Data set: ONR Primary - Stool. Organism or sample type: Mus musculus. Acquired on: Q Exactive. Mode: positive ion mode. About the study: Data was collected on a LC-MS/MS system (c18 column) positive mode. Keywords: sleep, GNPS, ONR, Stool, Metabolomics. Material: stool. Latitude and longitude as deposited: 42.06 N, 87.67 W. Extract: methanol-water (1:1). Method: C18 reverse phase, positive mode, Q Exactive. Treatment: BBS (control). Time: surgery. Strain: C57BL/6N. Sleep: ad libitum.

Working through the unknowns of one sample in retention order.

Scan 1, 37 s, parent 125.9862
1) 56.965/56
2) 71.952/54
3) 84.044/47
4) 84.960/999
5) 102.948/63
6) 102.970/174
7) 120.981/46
Likely calcium adduct ion: CaC3H4NO2+.

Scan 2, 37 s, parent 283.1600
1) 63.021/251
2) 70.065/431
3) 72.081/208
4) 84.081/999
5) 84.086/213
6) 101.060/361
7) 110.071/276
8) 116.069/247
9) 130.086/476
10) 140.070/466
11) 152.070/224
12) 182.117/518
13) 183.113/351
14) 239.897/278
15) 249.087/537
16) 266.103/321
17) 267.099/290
Small ions: 110.071 C5H8N3+, 84.081 C5H10N+, 72.081 C4H10N+, 70.065 C4H8N+. Commonly read as 110.071 (histidine immonium), 84.081 (lysine or pipecolate immonium), 70.065 (proline immonium), though other structures fit. No confident formula. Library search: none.

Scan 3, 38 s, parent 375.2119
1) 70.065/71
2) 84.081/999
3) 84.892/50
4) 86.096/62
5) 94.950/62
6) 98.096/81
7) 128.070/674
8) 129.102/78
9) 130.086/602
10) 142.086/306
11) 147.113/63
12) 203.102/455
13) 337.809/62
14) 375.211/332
Ion formula probably C17H31N2O7+. Another ion of the same compound would help confirm this.
Fragment ions: 70.065: C4H8N+; 84.081: C5H10N+; 86.096: C5H12N+; 98.096: C6H12N+; 128.070: C6H10NO2+; 129.102: C6H13N2O+; 130.086: C6H12NO2+; 142.086: C7H12NO2+; 147.113: C6H15N2O2+; 203.102: C8H15N2O4+; 375.211: C17H31N2O7+ precursor
